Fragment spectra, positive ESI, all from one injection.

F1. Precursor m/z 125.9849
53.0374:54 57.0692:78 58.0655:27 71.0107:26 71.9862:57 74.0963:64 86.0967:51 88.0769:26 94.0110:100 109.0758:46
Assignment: Unassigned. RT = 11.3 min

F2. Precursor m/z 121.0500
56.9638:7 61.0060:4 67.0283:6[C3H3N2+ loss of C2H2N2] 69.0440:5 83.0618:4 94.0402:33[C4H4N3+ loss of HCN] 95.0395:3 95.0591:4 107.0709:4 121.0508:100[C5H5N4+ (precursor)]
Assignment: [M+H]+ of C5H4N4, probably Purine, c1ncc2nc[nH]c2n1. This scan alone may not settle the call. Confidence 0.80. RT = 11.4 min.
Candidates for C5H4N4 [M+H]+, with the chance of each: Purine, c1ncc2nc[nH]c2n1 (80%); none of these (20%)

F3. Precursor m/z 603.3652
84.0799:13[C5H10N+] 161.1282:16[C7H17N2O2+] 201.1243:67[C9H17N2O3+] 202.1268:15 243.1342:100 244.1380:13 361.2442:50[C16H33N4O5+] 362.2473:13 401.2382:13[C18H33N4O6+] 443.2496:18[C20H35N4O7+]
Assignment: Likely CC(=O)NCCCCCN(O)C(=O)CCC(=O)NCCCCCN(O)C(=O)CCC(=O)NCCCCCN(O)C(C)=O or a close isomer (C27H50N6O9, [M+H]+). Likely class: Fatty Acyls. Confidence 0.71. RT = 11.5 min.
Candidates for C27H50N6O9 [M+H]+, with the chance of each: CC(=O)NCCCCCN(O)C(=O)CCC(=O)NCCCCCN(O)C(=O)CCC(=O)NCCCCCN(O)C(C)=O (18%); none of these (82%)

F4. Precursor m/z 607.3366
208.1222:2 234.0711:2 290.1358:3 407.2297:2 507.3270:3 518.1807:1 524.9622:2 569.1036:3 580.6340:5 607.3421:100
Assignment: The ion is C27H48N6NaO8+. This ion alone may not settle the call. RT = 11.5 min

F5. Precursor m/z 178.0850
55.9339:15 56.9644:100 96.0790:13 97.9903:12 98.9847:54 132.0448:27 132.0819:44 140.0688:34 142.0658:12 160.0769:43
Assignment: Ion C10H12NO2+, likely [M+H]+ of C10H11NO2; structure open. Much of the strong signal is not assigned to this ion. RT = 11.6 min

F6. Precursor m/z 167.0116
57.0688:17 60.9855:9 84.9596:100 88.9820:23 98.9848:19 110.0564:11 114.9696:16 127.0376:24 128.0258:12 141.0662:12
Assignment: Unassigned. RT = 11.6 min

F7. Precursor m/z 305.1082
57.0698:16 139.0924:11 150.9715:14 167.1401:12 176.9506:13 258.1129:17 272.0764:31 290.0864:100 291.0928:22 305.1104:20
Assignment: Low-mass fragments fit 57.0698 C4H9+. RT = 11.7 min

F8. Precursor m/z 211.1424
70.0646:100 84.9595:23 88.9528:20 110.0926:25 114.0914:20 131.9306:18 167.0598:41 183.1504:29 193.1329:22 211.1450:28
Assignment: Tentatively Cyclo(proline-leucine), CC(C)CC1NC(=O)C2CCCN2C1=O or a related isomer (C11H18N2O2, [M+H]+). RT = 11.7 min

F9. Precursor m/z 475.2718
84.0810:11[C5H10N+] 102.0907:18[C5H12NO+] 144.1026:17[C7H14NO2+] 165.1021:6[C9H13N2O+] 201.1239:74[C9H17N2O3+] 202.1279:16 233.1491:28[C10H21N2O4+] 234.1537:7 243.1342:100[C11H19N2O4+] 244.1359:11
Assignment: Tentatively COC(=O)CCC(=O)NCCCCCN(O)C(=O)CCC(=O)NCCCCCN(O)C(C)=O or a related isomer (C21H38N4O8, [M+H]+). Likely class: Fatty Acyls. Confidence 0.52. RT = 11.8 min.
Candidates for C21H38N4O8 [M+H]+, with the chance of each: COC(=O)CCC(=O)NCCCCCN(O)C(=O)CCC(=O)NCCCCCN(O)C(C)=O (35%); none of these (65%)

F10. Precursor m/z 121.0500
52.0172:5 55.0361:2 56.9644:12 60.9566:4 61.0058:2 67.0282:9[C3H3N2+ loss of C2H2N2] 81.0540:2 94.0406:24[C4H4N3+ loss of HCN] 105.0698:3 121.0511:100[C5H5N4+ (precursor)]
Assignment: Tentatively Purine, c1ncc2nc[nH]c2n1 (C5H4N4, [M+H]+). This scan alone may not settle the call. Confidence 0.67. RT = 12.0 min.
Candidates for C5H4N4 [M+H]+, with the chance of each: Purine, c1ncc2nc[nH]c2n1 (67%); 2-(1H-azirin-2-yl)-1,3,5-triazine, C1=C(c2ncncn2)N1 (5%); 1H-pyrrolo[2,3-d]imidazol-5-imine, N=C1C=c2[nH]cnc2=N1 (5%); 2,4,7,8-tetrazabicyclo[4.2.1]nona-1(8),2,4,6(9)-tetraene, C1=NC=Nc2cc1[nH]n2 (3%); none of these (20%)

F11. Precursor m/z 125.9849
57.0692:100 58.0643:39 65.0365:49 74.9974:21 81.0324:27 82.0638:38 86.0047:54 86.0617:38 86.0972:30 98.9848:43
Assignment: No confident match or formula. RT = 12.2 min

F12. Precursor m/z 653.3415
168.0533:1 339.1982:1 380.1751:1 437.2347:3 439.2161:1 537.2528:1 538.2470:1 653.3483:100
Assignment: Formula candidates: C33H53N2O9S+ 0.13. RT = 12.2 min

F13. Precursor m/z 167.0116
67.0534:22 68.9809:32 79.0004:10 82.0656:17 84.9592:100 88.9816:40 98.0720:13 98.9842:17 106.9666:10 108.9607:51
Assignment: No confident match or formula. RT = 12.3 min

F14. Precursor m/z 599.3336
100.0758:48[C5H10NO+] 102.0906:28[C5H12NO+] 153.1019:29[C8H13N2O+] 166.0872:36[C9H12NO2+] 181.0968:57[C9H13N2O2+] 199.1072:70[C9H15N2O3+] 201.1239:100[C9H17N2O3+] 219.1339:28[C9H19N2O4+] 283.1288:40[C13H19N2O5+] 316.1499:30[C13H22N3O6+]
Assignment: Ion C27H47N6O9+, likely [M+H]+ of C27H46N6O9; structure open. Likely class: Macrolactams. Confidence 0.85. RT = 12.3 min.
Candidates for C27H46N6O9 [M+H]+, with the chance of each: O=C1CCC(=O)N(O)CCCCCNC(=O)CCC(=O)N(O)CCCCCNC(=O)CCC(=O)N(O)CCCC=CN1 (in silico) (15%); none of these (85%)

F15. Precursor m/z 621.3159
185.1272:2 201.1247:3[C12H18NaO+] 239.1011:2 303.1703:3[C17H23N2O3+] 385.2399:2 405.2096:5 439.2162:3 505.2231:3 606.3103:16 621.3204:100[C27H46N6NaO9+ (precursor)]
Assignment: Ion C27H46N6NaO9+, likely [M+Na]+ of C27H46N6O9; structure open. This ion alone may not settle the call. Confidence 0.81. RT = 12.4 min

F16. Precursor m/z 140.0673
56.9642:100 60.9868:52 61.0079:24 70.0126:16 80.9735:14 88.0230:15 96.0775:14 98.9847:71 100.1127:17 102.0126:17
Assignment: Tentative composition C5H11NNaO2+. This spectrum alone may not be enough to confirm it. Much of the strong signal is not assigned to this ion. RT = 12.5 min

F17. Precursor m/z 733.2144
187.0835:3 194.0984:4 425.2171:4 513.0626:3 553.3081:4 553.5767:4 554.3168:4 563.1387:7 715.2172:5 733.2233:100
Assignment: No confident match or formula. RT = 12.6 min

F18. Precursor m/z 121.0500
56.9649:13 61.0058:2 65.0366:2 67.0284:12[C3H3N2+ loss of C2H2N2] 80.0501:10 94.0403:44[C4H4N3+ loss of HCN] 95.0452:4 104.0236:3 105.0698:5 121.0512:100[C5H5N4+ (precursor)]
Assignment: Tentatively Purine, c1ncc2nc[nH]c2n1 (C5H4N4, [M+H]+). Confidence 0.70. RT = 12.8 min.
Candidates for C5H4N4 [M+H]+, with the chance of each: Purine, c1ncc2nc[nH]c2n1 (70%); 2,4,7,8-tetrazabicyclo[4.2.1]nona-1(8),2,4,6(9)-tetraene, C1=NC=Nc2cc1[nH]n2 (3%); none of these (27%)

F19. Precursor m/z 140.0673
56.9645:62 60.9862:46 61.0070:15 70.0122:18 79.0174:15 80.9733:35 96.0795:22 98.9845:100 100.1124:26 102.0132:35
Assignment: Precursor loses CO2 to 96.0795. RT = 12.8 min

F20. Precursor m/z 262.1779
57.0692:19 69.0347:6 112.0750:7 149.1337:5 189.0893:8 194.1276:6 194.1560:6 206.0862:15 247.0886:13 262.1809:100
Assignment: The ion is C16H24NO2+. RT = 13.0 min

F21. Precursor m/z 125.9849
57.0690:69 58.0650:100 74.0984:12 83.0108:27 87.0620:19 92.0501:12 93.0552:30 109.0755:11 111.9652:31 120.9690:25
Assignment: Unknown. RT = 13.1 min

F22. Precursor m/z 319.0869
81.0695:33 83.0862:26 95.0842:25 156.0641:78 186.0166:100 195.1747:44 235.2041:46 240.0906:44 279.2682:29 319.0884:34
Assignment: The ion is C13H16N2NaO6+. This ion alone may not settle the call. RT = 13.1 min

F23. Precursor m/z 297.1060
74.0597:7[C3H8NO+] 84.9594:8 116.0706:12[C5H10NO2+] 134.0798:7 136.0400:100[C7H6NO2+ (*c1cccc(NC=O)c1O)] 137.0419:5 140.9152:8 164.0351:44[C8H6NO3+ (*C(=O)c1cccc(NC=O)c1O)] 165.0384:7 214.9177:8
Assignment: [M+H]+ of C13H16N2O6, probably COC(=O)C(NC(=O)c1cccc(NC=O)c1O)C(C)O. This scan alone may not settle the call. Confidence 0.77. RT = 13.2 min.
Candidates for C13H16N2O6 [M+H]+, with the chance of each: COC(=O)C(NC(=O)c1cccc(NC=O)c1O)C(C)O (77%); none of these (23%)

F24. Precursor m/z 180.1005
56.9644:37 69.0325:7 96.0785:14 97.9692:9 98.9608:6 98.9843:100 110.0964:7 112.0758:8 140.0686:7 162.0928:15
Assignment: Tentative composition C10H14NO2+. This ion alone may not settle the call. Much of the strong signal is not assigned to this ion. RT = 13.2 min

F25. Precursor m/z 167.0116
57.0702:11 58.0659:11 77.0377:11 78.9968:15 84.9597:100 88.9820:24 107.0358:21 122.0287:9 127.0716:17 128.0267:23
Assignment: Unassigned. RT = 13.3 min

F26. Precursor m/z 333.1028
57.0336:13[C3H5O+] 95.0861:14[C7H11+] 156.0631:27[C5H11NNaO3+] 173.0496:11 200.0325:100[C9H7NNaO3+] 201.0365:22 211.0284:18 231.0891:11[C13H13NO3+•] 293.2815:20 315.0934:12
Assignment: Ion C14H18N2NaO6+, likely [M+Na]+ of C14H18N2O6; structure open. This ion alone may not settle the call. Confidence 0.76. RT = 13.3 min

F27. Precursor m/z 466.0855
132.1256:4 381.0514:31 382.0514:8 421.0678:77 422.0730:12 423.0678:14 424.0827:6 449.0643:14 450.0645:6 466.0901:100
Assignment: Precursor loses NH3 to 449.0643, CH3NO to 421.0678. RT = 13.5 min

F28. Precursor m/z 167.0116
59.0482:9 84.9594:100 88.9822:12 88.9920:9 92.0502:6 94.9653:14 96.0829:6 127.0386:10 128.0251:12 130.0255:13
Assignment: No annotation. RT = 13.7 min

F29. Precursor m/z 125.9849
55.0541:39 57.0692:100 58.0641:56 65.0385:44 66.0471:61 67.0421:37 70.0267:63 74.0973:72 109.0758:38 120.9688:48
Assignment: No confident match or formula. RT = 13.7 min

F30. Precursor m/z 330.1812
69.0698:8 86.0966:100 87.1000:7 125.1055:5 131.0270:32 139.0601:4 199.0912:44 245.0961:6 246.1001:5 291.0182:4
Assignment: Low-mass fragments fit 86.0966 C5H12N+, 69.0698 C5H9+. Formula candidates: C15H28N3O3S+ 0.19. RT = 13.7 min

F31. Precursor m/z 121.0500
52.0169:3 56.9644:8 61.0062:5 67.0295:11[C3H3N2+ loss of C2H2N2] 77.0135:1[C4HN2+ loss of CH4N2] 80.0428:2 92.0667:2 94.0399:31[C4H4N3+ loss of HCN] 95.0423:1 121.0514:100[C5H5N4+ (precursor)]
Assignment: Tentatively Purine, c1ncc2nc[nH]c2n1 (C5H4N4, [M+H]+). Confidence 0.69. RT = 13.8 min.
Candidates for C5H4N4 [M+H]+, with the chance of each: Purine, c1ncc2nc[nH]c2n1 (69%); 2,4,7,8-tetrazabicyclo[4.2.1]nona-1(8),2,4,6(9)-tetraene, C1=NC=Nc2cc1[nH]n2 (3%); none of these (28%)

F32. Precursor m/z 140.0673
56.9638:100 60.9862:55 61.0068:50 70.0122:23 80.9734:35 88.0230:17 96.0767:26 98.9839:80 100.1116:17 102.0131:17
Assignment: Unassigned. RT = 13.9 min

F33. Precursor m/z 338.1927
111.0814:5[C7H11O+] 120.0444:100[C7H6NO+ (*C(=O)c1ccc(N)cc1)] 121.0482:5 121.1015:7[C9H13+] 136.0763:25[C8H10NO+ (*CC(=O)c1ccc(N)cc1)] 148.0749:6[C9H10NO+] 149.0965:5[C10H13O+] 163.1122:8[C11H15O+] 167.1077:10[C10H15O2+] 246.1486:10[C15H20NO2+ loss of C3H8O3]
Assignment: [M+H]+ of C18H27NO5, probably CC(CC(C)C(O)C(C)C(=O)O)C(O)CC(=O)c1ccc(N)cc1. Likely class: Organooxygen compounds. Confidence 0.76. RT = 14.1 min.
Candidates for C18H27NO5 [M+H]+, with the chance of each: CC(CC(C)C(O)C(C)C(=O)O)C(O)CC(=O)c1ccc(N)cc1 (76%); none of these (24%)

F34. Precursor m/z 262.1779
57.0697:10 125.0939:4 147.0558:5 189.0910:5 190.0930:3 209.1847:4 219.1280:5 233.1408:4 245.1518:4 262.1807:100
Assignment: The ion is C16H24NO2+. RT = 14.2 min

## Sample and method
Sample origin: Streptomyces sp.
Extract: XAD resin adsorption
Strain: CBMAI 2043
Medium: GYM
Material: culture broth
Study: Endophytic Streptomyces sp. CBMAI 2043
